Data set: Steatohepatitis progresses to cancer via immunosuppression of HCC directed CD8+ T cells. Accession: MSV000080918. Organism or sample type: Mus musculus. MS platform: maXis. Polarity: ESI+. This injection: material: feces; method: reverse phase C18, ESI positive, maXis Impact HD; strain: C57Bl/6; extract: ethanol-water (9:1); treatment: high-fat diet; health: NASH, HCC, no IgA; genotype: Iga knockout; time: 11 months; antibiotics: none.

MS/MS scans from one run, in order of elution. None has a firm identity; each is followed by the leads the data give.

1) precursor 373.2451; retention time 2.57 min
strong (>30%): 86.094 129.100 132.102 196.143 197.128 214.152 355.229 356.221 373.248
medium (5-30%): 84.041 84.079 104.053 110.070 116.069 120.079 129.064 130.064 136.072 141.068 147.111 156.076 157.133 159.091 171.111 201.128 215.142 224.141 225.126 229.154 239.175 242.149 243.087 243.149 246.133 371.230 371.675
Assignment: Fragments with one fitting formula: 159.091 C10H11N2+, 157.133 C8H17N2O+, 130.064 C9H8N+. No confident formula. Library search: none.

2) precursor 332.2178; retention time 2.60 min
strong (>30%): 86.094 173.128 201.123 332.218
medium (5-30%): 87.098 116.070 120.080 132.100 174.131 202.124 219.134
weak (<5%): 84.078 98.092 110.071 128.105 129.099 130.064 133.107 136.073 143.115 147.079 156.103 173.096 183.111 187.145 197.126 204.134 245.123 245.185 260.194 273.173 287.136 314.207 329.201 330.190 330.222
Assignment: The ion is C15H30N3O5+. A better scan would help confirm this.

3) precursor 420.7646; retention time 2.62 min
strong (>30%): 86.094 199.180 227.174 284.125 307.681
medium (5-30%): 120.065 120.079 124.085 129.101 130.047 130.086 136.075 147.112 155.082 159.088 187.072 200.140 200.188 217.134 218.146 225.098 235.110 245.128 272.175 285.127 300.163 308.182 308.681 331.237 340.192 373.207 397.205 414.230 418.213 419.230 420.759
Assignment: Fragments with one fitting formula: 136.075 C8H10NO+, 130.086 C6H12NO2+, 120.065 C4H10NO3+. No confident formula. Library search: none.

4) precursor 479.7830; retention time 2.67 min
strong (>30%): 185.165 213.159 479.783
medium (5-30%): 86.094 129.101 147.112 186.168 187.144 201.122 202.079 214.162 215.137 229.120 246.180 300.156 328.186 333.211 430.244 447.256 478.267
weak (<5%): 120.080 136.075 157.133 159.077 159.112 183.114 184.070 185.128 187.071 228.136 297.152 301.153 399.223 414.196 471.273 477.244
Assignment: Fragments with one fitting formula: 157.133 C8H17N2O+, 147.112 C6H15N2O2+, 136.075 C8H10NO+, 120.080 C8H10N+. No confident formula. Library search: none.

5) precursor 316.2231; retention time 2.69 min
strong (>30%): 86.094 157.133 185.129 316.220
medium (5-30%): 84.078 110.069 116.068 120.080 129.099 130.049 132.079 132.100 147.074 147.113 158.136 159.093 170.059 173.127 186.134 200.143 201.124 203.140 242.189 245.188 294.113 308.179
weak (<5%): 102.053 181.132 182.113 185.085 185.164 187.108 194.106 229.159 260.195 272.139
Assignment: Best ion formula, uncertain: C15H30N3O4+. A better scan would help confirm this.

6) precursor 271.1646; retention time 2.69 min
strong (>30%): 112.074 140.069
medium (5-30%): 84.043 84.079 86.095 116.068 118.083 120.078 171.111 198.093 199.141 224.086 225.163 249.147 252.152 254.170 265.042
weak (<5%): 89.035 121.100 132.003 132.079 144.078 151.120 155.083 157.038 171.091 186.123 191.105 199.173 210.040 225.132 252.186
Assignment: Ion C13H23N2O4+, likely [M+H]+ of C13H22N2O4; structure open. Confidence 0.82.
Assigned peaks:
- 84.043 C4H6NO+
- 84.079 C5H10N+
- 89.035 C2H5N2O2+
- 112.074 C6H10NO+
- 140.069 C7H10NO2+
- 171.091 C11H11N2+
- 191.105 C12H15O2+

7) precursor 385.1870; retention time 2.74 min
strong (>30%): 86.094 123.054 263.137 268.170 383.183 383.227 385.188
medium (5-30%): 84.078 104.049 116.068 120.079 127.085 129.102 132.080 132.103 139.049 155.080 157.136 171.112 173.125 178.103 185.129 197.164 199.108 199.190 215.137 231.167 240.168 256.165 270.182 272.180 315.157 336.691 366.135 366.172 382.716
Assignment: Fragments with one fitting formula: 139.049 C6H7N2O2+, 132.080 C9H10N+, 129.102 C6H13N2O+, 120.079 C8H10N+, 104.049 C7H6N+. No confident formula. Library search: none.

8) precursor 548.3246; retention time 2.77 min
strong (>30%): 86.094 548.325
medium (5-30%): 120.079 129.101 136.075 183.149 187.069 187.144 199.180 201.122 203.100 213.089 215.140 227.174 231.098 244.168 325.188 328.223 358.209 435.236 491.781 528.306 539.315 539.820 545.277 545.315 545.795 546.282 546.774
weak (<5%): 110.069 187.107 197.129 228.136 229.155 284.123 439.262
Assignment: Best ion formula, uncertain: C27H50NO8S+. This spectrum alone may not be enough to confirm it. Some main peaks are unassigned, so the spectrum may be mixed.

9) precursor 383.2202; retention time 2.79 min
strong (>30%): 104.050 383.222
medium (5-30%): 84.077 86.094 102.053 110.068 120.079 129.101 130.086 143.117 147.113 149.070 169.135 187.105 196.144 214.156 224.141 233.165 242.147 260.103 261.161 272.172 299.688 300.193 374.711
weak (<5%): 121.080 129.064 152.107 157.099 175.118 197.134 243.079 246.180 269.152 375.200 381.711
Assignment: Fragments with one fitting formula: 152.107 C9H14NO+, 143.117 C7H15N2O+, 130.086 C6H12NO2+, 129.064 C5H9N2O2+. No confident formula. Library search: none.

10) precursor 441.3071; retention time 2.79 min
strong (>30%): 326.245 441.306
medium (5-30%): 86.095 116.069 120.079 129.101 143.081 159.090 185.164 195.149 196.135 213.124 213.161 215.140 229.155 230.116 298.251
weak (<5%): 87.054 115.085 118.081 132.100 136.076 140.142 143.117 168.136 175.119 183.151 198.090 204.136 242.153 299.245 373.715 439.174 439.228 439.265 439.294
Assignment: Ion C22H41N4O5+, likely [M+H]+ of C22H40N4O5; structure open. A better scan would help confirm this. Confidence 0.88.
Assigned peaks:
- 115.085 C5H11N2O+
- 116.069 C5H10NO2+
- 129.101 C6H13N2O+
- 132.100 C6H14NO2+
- 140.142 C9H18N+
- 143.081 C6H11N2O2+
- 143.117 C7H15N2O+
- 175.119 C6H15N4O2+
- 185.164 C10H21N2O+
- 198.090 C13H12NO+
- 204.136 C11H16N4+•
- 213.124 C13H15N3+•
- 215.140 C13H17N3+•
- 229.155 C14H19N3+•
- 230.116 C14H16NO2+
- 242.153 C16H20NO+
- 298.251 C21H32N+
- 326.245 C20H30N4+•
- 441.306 C22H41N4O5+ (precursor)

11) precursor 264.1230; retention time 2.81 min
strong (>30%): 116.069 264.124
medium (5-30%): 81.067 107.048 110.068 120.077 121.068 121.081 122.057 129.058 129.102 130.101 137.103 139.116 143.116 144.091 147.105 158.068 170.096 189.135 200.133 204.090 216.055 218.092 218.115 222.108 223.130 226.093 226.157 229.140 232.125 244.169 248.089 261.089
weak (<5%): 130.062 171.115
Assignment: Fragments with one fitting formula: 170.096 C12H12N+, 129.102 C6H13N2O+. No confident formula. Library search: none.

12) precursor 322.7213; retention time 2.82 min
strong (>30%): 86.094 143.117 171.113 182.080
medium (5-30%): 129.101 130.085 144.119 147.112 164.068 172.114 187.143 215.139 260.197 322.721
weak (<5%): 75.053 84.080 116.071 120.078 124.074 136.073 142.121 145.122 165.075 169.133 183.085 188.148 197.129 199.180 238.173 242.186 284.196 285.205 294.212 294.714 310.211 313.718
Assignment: No confident formula. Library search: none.

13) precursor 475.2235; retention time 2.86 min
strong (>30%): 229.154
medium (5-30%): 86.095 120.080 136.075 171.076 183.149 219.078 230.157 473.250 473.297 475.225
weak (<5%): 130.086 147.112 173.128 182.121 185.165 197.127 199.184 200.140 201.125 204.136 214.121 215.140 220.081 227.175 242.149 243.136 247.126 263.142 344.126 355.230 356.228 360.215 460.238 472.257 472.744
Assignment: Ion C20H35N4O7S+, likely [M+H]+ of C20H34N4O7S; structure open. Confidence 0.78.
Possible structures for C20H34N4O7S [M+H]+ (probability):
- CCC(C)C(NC(=O)C1CCCN1C(=O)C(CCSC)NC(=O)C(N)CC(=O)O)C(=O)O (in silico): 0.09
- CSCCC(NC(=O)C(N)CC(=O)O)C(=O)N1CCCC1C(=O)NC(CC(C)C)C(=O)O (in silico): 0.04
- other: 0.87
Assigned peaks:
- 86.095 C5H12N+
- 120.080 C8H10N+
- 136.075 C8H10NO+
- 171.076 C7H11N2O3+
- 183.149 C10H19N2O+
- 229.154 C11H21N2O3+
- 243.136 C16H19O2+
- 247.126 C10H19N2O5+
- 344.126 C14H22N3O5S+

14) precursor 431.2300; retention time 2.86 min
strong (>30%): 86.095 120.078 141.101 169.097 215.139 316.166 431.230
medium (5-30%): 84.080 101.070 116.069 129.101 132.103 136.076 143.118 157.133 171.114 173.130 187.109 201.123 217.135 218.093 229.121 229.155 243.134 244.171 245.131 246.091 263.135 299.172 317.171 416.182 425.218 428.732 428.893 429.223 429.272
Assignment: Fragments with one fitting formula: 157.133 C8H17N2O+, 143.118 C7H15N2O+, 101.070 C4H9N2O+, 84.080 C5H10N+. No confident formula. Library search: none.

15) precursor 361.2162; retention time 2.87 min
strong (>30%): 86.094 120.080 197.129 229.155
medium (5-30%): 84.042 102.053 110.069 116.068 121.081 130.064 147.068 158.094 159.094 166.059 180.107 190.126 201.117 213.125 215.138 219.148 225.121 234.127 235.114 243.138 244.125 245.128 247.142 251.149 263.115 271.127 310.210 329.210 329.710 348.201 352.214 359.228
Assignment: Best ion formula, uncertain: C16H30N3O6+. What was isolated is the M+1 isotope of that ion.
